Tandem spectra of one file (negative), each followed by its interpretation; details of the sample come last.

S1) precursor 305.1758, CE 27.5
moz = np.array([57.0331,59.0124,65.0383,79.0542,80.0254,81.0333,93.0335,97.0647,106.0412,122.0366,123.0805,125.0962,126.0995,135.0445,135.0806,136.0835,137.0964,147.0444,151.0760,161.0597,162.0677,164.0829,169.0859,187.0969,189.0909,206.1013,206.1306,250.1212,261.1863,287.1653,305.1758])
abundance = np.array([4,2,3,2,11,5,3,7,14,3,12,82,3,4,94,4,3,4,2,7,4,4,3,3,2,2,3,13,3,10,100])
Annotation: Composition C18H25O4-; not identified further.

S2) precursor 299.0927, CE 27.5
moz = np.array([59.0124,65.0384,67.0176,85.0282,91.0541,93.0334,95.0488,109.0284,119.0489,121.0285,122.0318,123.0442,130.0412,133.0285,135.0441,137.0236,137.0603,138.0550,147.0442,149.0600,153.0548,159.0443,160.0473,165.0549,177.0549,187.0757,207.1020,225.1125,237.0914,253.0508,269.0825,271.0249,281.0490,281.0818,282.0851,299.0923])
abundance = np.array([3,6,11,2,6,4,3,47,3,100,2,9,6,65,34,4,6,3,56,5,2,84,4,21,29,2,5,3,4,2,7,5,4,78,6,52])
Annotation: C17H15O5-; most likely C17H16O5 as [M-H]-. No structure assigned.

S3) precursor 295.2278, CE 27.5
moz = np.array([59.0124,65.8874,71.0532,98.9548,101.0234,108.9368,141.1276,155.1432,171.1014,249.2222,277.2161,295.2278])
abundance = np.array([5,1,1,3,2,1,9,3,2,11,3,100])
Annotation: Best ion formula, uncertain: C18H31O3-. This spectrum alone may not be enough to confirm it.

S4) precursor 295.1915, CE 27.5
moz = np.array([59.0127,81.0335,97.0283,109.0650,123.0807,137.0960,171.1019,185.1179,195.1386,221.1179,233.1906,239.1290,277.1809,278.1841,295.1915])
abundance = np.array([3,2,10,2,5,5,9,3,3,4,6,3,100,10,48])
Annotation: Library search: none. Formula candidates: C17H27O4- (29% of fragment height). Under C17H27O4-: assigned ions: 277.1809 C17H25O3-, 233.1906 C16H25O-. Neutral losses: H2O to 277.1809.

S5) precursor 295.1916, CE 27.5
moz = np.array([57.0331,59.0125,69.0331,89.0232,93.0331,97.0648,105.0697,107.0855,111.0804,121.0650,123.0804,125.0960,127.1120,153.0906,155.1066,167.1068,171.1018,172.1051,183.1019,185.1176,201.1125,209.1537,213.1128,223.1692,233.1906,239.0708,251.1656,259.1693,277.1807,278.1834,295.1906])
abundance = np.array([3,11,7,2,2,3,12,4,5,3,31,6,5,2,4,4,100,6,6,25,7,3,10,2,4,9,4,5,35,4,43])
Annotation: Composition C17H27O4-; not identified further.

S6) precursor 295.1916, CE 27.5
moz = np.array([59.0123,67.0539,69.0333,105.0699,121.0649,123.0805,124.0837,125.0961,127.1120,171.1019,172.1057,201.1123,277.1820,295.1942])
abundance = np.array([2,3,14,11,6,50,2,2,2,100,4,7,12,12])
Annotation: Composition C17H27O4-; not identified further.

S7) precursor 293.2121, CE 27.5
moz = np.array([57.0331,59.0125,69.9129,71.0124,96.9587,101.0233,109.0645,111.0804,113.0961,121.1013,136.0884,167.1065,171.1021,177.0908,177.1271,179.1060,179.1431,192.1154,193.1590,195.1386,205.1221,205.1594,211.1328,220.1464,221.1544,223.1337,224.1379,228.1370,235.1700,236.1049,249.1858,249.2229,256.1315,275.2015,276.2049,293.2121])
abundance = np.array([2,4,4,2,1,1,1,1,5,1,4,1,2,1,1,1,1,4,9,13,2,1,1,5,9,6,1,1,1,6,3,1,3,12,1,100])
ann = ["","","","","","","","","","","","","C9H15O3- (C9H14 lost)","","","","","C12H16O2-•","","C12H19O2- (C6H10O lost)","","C14H21O- (C4H8O2 lost)","","C14H20O2-•","C14H21O2- (C4H8O lost)","C13H19O3- (C5H10 lost)","","","C15H23O2- (C3H6O lost)","","C16H25O2- (C2H4O lost)","C17H29O- (CO2 lost)","","C18H27O2- (H2O lost)","","C18H29O3- precursor"]
Annotation: Best ion formula, uncertain: C18H29O3-. This spectrum alone may not be enough to confirm it.

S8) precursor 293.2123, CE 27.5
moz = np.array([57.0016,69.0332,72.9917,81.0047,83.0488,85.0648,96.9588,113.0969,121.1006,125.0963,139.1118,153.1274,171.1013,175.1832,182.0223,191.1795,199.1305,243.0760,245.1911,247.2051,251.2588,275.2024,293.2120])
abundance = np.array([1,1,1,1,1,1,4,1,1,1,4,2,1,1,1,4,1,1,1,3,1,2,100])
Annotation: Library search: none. No formula scored well. Neutral losses: H2O to 275.2024. Low-mass fragments fit 113.0969 C7H13O-.

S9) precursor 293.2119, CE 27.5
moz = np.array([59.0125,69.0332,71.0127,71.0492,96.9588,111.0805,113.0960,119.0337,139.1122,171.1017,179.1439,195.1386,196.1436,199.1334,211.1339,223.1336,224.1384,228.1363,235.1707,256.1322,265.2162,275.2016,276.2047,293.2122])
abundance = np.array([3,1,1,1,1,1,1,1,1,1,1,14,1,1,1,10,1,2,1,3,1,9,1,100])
ann = ["","","","","","","","","C9H15O- (C9H14O2 lost)","","C12H19O- (C6H10O2 lost)","C12H19O2- (C6H10O lost)","","C11H19O3- (C7H10 lost)","C12H19O3- (C6H10 lost)","C13H19O3- (C5H10 lost)","","","C15H23O2- (C3H6O lost)","","","C18H27O2- (H2O lost)","","C18H29O3- precursor"]
Annotation: Best ion formula, uncertain: C18H29O3-. This spectrum alone may not be enough to confirm it.

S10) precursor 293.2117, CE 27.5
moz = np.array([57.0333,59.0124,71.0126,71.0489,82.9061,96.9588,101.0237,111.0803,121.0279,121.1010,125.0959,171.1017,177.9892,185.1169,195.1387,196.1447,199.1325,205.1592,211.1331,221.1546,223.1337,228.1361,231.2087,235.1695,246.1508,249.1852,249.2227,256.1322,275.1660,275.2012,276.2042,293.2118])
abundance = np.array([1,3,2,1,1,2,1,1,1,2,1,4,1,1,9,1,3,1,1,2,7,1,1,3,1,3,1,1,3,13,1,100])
ann = ["","","","","","","C4H5O3- (C14H24 lost)","","","","","","","","C12H19O2- (C6H10O lost)","","","C14H21O- (C4H8O2 lost)","","C14H21O2- (C4H8O lost)","C13H19O3- (C5H10 lost)","","","","","","C17H29O- (CO2 lost)","","","C18H27O2- (H2O lost)","","C18H29O3- precursor"]
Annotation: Best ion formula, uncertain: C18H29O3-.

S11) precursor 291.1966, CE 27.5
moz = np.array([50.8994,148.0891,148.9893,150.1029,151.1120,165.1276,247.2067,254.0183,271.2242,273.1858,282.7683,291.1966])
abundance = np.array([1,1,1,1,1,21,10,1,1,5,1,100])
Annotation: Best ion formula, uncertain: C18H27O3-. This spectrum alone may not be enough to confirm it.

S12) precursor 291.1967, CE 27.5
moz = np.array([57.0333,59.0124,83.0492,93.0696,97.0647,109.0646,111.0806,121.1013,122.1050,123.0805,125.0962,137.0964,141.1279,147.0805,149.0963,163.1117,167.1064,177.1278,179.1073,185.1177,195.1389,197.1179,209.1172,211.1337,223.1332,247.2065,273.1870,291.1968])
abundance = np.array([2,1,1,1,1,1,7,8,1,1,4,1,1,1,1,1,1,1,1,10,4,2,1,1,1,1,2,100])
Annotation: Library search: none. No formula scored well. Neutral losses: H2O to 273.1870, CO2 to 247.2065.

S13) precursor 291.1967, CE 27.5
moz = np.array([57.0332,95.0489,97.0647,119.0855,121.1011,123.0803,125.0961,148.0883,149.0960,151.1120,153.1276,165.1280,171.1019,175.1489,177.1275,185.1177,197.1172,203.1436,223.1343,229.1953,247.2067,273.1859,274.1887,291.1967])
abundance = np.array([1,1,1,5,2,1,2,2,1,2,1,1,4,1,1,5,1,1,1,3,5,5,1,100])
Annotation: Composition C18H27O3-; not identified further.

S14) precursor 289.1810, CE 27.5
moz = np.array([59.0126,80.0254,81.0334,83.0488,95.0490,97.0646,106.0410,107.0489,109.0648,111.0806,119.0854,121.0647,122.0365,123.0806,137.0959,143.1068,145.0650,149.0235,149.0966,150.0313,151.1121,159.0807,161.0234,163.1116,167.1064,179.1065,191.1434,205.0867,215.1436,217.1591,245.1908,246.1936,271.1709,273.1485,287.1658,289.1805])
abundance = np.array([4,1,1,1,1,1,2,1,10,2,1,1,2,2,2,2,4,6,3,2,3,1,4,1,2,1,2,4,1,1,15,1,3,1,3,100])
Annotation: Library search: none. No formula scored well. Neutral losses: H2O to 271.1709, CO2 to 245.1908. Low-mass fragments fit 80.0254 C3H2N3-.

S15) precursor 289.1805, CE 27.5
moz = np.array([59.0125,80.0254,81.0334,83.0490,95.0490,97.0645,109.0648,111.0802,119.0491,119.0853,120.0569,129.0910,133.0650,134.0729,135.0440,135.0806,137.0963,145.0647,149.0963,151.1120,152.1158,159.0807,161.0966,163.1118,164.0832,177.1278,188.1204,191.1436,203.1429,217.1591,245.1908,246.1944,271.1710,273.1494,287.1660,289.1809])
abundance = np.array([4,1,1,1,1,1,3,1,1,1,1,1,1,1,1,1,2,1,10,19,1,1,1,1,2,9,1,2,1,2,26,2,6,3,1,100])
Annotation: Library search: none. No formula scored well. Neutral losses: H2O to 271.1710, CO2 to 245.1908. Low-mass fragments fit 134.0729 C7H8N3-.

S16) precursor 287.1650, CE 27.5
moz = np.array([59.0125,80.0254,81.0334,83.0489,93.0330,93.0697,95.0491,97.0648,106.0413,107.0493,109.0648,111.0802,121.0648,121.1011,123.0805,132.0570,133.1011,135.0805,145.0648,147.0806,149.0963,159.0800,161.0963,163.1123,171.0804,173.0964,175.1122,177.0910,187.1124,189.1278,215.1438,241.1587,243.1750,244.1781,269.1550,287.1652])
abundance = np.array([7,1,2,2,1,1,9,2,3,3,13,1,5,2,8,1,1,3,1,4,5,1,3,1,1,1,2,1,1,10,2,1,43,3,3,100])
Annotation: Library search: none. No formula scored well. Neutral losses: CO2 to 243.1750.

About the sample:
Study organism: Morus alba
Instrument: Q Exactive
Study: Reference metabolome of Morus alba, several tissues, redundant spectra removed
